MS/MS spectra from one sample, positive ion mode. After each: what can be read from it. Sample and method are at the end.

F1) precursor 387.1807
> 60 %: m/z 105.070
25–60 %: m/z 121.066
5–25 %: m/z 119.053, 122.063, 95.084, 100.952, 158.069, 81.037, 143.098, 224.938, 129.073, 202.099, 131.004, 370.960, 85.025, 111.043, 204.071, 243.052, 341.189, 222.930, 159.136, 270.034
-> Likely formula C22H26O6 ([M+H]+, ion C22H27O6+). Much of the strong signal is not assigned to this ion. It comes off at 5.6 min.

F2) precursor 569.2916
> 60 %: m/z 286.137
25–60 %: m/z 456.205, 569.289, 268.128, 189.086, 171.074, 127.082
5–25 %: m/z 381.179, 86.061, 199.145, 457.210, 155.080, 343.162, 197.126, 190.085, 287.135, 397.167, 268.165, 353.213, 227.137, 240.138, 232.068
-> Likely formula C25H40N6O9 ([M+H]+, ion C25H41N6O9+). A better scan would help confirm this. Confidence 0.89. It comes off at 0.7 min.
Assigned peaks: m/z 569.289 C25H41N6O9+ precursor; m/z 457.210 C23H29N4O6+; m/z 456.205 C19H30N5O8+; m/z 343.162 C14H23N4O6+; m/z 268.165 C13H22N3O3+; m/z 240.138 C16H18NO+; m/z 227.137 C6H19N4O5+; m/z 199.145 C10H19N2O2+; m/z 86.061 C4H8NO+

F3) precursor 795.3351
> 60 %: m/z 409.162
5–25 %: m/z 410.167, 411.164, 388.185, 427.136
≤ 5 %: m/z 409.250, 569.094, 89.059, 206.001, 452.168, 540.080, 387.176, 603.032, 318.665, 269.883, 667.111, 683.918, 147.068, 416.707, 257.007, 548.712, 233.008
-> Likely formula C22H26O6 ([2M+Na]+, ion C44H52NaO12+). Another ion of the same compound would help confirm this. Confidence 0.76. It comes off at 5.6 min.

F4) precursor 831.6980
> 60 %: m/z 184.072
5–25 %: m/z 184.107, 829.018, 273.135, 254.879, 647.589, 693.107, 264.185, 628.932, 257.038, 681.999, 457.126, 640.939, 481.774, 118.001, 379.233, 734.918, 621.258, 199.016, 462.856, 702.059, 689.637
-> Tentatively the lipid SM 42:0;O4 (C47H97N2O8P, [M+H-H2O]+). Confidence 0.58. It comes off at 6.3 min.
Assigned peaks: m/z 184.072 C5H15NO4P+

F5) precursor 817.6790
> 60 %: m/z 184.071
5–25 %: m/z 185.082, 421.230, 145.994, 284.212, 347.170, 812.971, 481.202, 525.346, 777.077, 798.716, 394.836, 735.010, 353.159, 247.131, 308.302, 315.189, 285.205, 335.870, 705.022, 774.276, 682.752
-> Best ion formula, uncertain: C46H94N2O7P+. It comes off at 7.1 min.

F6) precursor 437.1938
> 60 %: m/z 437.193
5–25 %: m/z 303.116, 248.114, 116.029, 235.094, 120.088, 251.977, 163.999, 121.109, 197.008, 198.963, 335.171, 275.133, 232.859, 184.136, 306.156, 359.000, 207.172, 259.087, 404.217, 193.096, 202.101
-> Best ion formula, uncertain: C24H30NaO6+. A better scan would help confirm this. It comes off at 6.1 min.

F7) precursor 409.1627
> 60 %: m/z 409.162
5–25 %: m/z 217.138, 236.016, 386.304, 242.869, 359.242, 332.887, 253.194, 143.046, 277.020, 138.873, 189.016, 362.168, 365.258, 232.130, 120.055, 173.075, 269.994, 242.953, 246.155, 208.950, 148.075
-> Best ion formula, uncertain: C22H26NaO6+. A better scan would help confirm this. It comes off at 5.6 min.

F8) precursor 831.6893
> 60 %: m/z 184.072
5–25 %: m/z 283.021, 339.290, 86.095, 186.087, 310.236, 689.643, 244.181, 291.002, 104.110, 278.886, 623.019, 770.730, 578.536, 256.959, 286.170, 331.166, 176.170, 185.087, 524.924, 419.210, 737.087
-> Best ion formula, uncertain: C47H96N2O7P+. It comes off at 6.9 min.
Assigned peaks: m/z 310.236 C18H32NO3+; m/z 184.072 C5H15NO4P+; m/z 86.095 C5H12N+

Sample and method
Species named by the depositors: Homo sapiens
Instrument: maXis
Preparation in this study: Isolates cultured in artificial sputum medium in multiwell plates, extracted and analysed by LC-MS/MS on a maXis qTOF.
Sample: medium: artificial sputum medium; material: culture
Dataset: CF Strains ASM Media
